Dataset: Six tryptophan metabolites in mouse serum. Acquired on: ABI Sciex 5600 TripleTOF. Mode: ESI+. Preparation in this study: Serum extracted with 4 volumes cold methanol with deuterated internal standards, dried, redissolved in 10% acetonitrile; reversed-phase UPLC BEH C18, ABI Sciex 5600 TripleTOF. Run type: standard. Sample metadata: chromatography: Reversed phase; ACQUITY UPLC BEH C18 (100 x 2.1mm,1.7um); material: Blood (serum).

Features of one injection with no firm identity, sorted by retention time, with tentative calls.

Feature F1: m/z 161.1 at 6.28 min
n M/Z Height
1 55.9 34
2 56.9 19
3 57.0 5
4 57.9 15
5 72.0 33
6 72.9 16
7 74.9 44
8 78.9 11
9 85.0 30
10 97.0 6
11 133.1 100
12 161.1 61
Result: Likely inorganic or metal-containing ion. A better scan would help confirm this. Confidence 0.78. The spectrum may be mixed.

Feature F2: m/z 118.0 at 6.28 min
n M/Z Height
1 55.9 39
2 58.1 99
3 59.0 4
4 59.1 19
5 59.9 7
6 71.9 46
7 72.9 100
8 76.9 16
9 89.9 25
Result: Likely inorganic or metal-containing ion. A better scan would help confirm this. Confidence 0.78.

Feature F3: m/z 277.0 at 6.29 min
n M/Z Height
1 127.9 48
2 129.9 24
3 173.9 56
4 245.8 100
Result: Likely inorganic or metal-containing ion. A better scan would help confirm this. Confidence 0.78.

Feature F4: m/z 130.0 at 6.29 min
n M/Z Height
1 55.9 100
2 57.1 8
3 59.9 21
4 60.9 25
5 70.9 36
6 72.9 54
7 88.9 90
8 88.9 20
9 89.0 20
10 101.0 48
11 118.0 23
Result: Likely inorganic or metal-containing ion. A better scan would help confirm this. Confidence 0.78.

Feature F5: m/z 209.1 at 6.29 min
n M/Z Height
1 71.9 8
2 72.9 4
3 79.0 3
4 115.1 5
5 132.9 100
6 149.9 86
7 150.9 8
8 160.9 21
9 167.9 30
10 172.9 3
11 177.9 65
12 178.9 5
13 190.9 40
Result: Likely inorganic or metal-containing ion. A better scan would help confirm this. Confidence 0.78.

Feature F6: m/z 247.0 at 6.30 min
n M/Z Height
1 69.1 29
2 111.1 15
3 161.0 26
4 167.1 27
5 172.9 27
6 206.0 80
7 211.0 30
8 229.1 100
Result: Likely inorganic or metal-containing ion. A better scan would help confirm this. Confidence 0.78.

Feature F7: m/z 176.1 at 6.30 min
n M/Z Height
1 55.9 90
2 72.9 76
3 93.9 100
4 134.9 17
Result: Likely inorganic or metal-containing ion. A better scan would help confirm this. Confidence 0.76.

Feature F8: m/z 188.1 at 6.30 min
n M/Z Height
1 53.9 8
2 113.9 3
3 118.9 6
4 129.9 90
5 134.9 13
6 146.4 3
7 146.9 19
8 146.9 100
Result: Likely inorganic or metal-containing ion. A better scan would help confirm this. Confidence 0.78.

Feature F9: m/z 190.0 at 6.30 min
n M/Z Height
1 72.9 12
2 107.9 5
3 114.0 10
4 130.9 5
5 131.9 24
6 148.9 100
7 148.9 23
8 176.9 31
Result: Likely inorganic or metal-containing ion. A better scan would help confirm this. Confidence 0.78.

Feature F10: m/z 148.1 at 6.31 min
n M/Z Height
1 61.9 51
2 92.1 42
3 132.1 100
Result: Likely inorganic or metal-containing ion. A better scan would help confirm this. Confidence 0.78. The spectrum may be mixed.

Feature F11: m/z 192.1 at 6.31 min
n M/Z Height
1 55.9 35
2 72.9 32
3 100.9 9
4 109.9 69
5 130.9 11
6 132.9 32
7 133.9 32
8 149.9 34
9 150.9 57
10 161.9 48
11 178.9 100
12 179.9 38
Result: Likely inorganic or metal-containing ion. A better scan would help confirm this. Confidence 0.78.

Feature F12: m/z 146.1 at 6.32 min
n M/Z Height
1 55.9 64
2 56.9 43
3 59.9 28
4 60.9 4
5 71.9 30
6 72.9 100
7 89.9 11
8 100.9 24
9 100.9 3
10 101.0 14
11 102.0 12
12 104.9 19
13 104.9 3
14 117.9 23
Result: Likely inorganic or metal-containing ion. A better scan would help confirm this. Confidence 0.77.

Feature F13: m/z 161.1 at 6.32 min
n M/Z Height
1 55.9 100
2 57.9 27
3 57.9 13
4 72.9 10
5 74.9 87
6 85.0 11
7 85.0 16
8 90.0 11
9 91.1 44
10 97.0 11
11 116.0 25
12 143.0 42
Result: Likely inorganic or metal-containing ion. A better scan would help confirm this. Confidence 0.78.

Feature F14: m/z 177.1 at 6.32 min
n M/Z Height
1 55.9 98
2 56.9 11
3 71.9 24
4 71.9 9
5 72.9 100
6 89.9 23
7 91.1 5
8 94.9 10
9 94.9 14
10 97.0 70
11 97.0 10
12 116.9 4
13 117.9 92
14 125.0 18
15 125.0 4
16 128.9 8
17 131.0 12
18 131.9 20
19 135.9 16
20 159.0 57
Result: Likely inorganic or metal-containing ion. A better scan would help confirm this. Confidence 0.78.

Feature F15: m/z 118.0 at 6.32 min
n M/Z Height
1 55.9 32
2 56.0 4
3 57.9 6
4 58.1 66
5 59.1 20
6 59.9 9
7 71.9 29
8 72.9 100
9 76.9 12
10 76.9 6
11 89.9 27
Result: Likely inorganic or metal-containing ion. A better scan would help confirm this. Confidence 0.78.

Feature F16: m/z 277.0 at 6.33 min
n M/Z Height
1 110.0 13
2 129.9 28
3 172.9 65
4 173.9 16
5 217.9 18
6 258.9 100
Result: Likely inorganic or metal-containing ion. A better scan would help confirm this. Confidence 0.78.
